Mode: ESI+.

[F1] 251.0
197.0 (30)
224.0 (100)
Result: Reads as inorganic or metal-containing ion. A better scan would help confirm this. Estimated probability 0.78. Eluted at 22 s.

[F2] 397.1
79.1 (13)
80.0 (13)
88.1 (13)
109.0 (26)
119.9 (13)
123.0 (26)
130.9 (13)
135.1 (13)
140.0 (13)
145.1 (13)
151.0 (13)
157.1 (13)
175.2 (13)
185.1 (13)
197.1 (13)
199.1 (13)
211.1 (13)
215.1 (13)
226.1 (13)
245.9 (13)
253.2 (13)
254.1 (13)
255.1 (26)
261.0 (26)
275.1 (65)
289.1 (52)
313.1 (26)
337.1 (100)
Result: Tentative composition C19H18NaO8+. Eluted at 23 s.

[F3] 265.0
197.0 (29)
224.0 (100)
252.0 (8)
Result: Reads as inorganic or metal-containing ion. Estimated probability 0.80. Eluted at 28 s.

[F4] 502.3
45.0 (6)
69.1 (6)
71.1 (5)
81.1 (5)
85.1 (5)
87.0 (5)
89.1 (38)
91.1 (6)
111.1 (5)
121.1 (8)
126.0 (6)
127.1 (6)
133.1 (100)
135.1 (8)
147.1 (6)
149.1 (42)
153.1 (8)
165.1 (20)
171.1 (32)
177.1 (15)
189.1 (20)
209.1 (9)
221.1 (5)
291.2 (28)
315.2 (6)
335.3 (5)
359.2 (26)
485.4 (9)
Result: Tentative composition C30H48NO3S+. Estimated probability 0.55. Eluted at 34 s.

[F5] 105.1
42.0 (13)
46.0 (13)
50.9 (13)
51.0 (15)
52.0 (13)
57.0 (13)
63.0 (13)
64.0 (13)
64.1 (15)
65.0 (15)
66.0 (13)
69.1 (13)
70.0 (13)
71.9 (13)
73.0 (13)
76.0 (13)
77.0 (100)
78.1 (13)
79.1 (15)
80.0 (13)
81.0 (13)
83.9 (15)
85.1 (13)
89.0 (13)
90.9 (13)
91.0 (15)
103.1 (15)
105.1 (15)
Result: Tentative composition C5H13S+. Eluted at 37 s.

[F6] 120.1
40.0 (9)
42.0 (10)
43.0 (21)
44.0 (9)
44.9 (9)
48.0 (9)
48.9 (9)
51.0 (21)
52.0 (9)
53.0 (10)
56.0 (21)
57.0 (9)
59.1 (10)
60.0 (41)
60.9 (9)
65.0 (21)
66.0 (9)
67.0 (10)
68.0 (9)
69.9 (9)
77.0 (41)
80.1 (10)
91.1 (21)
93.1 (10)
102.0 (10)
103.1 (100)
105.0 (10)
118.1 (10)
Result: Tentative composition C5H14NS+. A better scan would help confirm this. Estimated probability 0.70. Eluted at 37 s.

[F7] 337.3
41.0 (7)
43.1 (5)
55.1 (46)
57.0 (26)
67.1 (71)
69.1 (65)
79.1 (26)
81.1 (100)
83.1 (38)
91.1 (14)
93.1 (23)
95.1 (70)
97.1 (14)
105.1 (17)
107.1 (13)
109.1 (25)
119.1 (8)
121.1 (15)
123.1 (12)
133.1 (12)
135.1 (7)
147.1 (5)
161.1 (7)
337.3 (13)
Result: Tentative composition C20H37N2O2+. Estimated probability 0.52. Eluted at 39 s.

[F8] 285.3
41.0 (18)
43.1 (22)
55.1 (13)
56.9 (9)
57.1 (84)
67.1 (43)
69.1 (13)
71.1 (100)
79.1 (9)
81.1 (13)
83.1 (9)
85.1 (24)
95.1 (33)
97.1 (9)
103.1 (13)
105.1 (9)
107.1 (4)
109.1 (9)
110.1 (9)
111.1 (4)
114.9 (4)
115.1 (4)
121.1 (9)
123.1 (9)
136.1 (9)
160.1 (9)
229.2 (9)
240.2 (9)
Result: Tentative composition C16H33N2O2+. Estimated probability 0.55. Eluted at 40 s.

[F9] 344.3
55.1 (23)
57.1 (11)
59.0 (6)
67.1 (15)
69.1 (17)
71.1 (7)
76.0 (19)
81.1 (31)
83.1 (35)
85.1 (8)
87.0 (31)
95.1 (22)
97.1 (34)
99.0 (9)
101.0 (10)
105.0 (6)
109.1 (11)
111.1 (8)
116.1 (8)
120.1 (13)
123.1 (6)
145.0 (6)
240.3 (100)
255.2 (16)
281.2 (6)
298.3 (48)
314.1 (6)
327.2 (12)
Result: Tentative composition C19H38NO4+. The call may need more than this one scan. Eluted at 45 s.

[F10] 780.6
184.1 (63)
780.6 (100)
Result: Tentative composition C43H84NNaO7P+. This ion alone may not settle the call. Eluted at 47 s.

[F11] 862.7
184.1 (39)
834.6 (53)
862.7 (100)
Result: Likely formula C51H92NO7P ([M+H]+, ion C51H93NO7P+). A better scan would help confirm this. Estimated probability 0.82. Eluted at 48 s.

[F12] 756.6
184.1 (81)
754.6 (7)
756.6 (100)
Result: The ion is C43H83NO7P+. A better scan would help confirm this. Eluted at 48 s.

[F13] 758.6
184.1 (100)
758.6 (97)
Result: Tentative composition C43H85NO7P+. A better scan would help confirm this. Eluted at 48 s.

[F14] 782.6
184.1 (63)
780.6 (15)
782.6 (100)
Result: Tentative composition C45H85NO7P+. A better scan would help confirm this. Eluted at 48 s.

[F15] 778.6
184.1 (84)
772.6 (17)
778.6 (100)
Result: The ion is C43H82NNaO7P+. This ion alone may not settle the call. Eluted at 49 s.

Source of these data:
Organism: Homo sapiens
Acquired on: ABI Sciex 6600 TripleTOF
Material: breast cancer cells
Strain: MCF-7
Genotype: YEATS4 knockdown
This injection: sample source: MCF-7 cell
Data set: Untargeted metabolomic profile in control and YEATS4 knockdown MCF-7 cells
